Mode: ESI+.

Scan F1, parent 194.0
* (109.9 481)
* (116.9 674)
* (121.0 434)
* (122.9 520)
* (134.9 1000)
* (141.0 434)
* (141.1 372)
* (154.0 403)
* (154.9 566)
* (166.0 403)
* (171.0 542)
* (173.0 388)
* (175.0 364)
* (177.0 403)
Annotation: Reads as inorganic or metal-containing ion. Observed at 2.2 min.

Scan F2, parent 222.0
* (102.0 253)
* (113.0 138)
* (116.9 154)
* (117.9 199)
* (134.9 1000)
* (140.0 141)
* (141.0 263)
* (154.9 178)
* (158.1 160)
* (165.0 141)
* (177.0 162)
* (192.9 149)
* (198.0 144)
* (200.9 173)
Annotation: Reads as inorganic or metal-containing ion. Observed at 2.2 min.

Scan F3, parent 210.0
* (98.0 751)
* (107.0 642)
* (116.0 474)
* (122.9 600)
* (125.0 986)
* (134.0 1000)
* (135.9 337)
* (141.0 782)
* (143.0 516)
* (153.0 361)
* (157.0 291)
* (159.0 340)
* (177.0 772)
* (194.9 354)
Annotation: Reads as inorganic or metal-containing ion. Observed at 2.3 min.

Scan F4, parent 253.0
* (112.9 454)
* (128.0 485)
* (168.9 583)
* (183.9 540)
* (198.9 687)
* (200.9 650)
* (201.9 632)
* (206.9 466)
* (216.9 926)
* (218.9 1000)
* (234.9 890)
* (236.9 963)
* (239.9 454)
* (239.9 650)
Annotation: Reads as inorganic or metal-containing ion. Observed at 2.3 min.

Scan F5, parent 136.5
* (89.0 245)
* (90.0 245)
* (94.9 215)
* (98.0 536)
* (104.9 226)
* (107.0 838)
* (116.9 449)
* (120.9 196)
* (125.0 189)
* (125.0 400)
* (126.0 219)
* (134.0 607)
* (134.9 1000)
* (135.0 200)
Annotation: Reads as inorganic or metal-containing ion. Observed at 2.3 min.

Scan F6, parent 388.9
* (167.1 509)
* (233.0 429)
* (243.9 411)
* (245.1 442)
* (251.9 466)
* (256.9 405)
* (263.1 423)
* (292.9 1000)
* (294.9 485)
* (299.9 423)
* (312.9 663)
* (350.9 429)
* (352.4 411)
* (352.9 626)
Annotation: Reads as inorganic or metal-containing ion. Observed at 2.3 min.

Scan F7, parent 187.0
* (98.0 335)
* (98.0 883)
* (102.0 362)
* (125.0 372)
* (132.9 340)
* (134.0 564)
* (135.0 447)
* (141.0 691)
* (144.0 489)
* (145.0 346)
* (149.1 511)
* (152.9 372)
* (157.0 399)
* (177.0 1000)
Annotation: Reads as inorganic or metal-containing ion. Observed at 2.3 min.

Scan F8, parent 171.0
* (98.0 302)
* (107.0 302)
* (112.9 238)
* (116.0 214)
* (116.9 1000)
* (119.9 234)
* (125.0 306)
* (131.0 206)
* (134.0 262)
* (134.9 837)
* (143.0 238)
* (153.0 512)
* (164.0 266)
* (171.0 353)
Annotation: Reads as inorganic or metal-containing ion. Observed at 2.4 min.

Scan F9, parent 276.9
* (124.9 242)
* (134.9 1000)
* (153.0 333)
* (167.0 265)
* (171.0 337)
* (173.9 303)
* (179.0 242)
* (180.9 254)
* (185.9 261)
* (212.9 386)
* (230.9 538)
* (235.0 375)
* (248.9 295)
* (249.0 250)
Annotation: Reads as inorganic or metal-containing ion. Observed at 2.4 min.

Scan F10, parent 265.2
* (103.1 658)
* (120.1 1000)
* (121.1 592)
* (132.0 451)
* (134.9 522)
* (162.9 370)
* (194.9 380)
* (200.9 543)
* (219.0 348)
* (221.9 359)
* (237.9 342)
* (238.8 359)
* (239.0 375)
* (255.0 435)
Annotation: Tentative composition C14H21N2O3+. A better scan would help confirm this. Observed at 2.4 min.

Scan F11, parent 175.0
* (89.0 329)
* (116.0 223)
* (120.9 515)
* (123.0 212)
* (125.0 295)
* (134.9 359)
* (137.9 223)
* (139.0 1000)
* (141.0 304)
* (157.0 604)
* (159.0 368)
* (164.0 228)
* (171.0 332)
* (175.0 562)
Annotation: Reads as inorganic or metal-containing ion. Observed at 2.5 min.

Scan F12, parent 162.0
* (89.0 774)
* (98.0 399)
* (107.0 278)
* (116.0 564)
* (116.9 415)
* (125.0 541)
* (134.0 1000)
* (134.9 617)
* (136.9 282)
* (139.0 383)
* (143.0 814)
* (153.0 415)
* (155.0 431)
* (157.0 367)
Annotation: Reads as inorganic or metal-containing ion. Observed at 2.5 min.

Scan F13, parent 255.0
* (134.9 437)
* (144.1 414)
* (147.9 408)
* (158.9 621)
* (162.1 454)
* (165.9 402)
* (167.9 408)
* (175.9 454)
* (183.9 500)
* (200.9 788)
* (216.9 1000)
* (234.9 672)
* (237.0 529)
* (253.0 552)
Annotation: Reads as inorganic or metal-containing ion. Observed at 2.5 min.

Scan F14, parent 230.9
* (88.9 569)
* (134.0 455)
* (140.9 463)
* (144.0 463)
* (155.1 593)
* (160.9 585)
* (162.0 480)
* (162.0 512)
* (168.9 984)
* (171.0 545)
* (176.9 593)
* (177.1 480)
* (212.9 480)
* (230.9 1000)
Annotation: Reads as inorganic or metal-containing ion. Observed at 2.5 min.

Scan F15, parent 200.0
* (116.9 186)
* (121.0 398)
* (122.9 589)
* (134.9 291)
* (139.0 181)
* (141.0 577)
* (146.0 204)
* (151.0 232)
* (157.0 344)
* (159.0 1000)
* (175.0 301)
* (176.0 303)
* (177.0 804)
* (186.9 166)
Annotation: Reads as inorganic or metal-containing ion. Observed at 2.6 min.

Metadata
Organism: Homo sapiens
Instrument: maXis
Method: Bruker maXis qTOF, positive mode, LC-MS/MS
Extract: ethyl acetate then methanol
Clinical group: cystic fibrosis
Material: sputum
Title: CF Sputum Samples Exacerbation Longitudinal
Keywords: cystic fibrosis, sputum
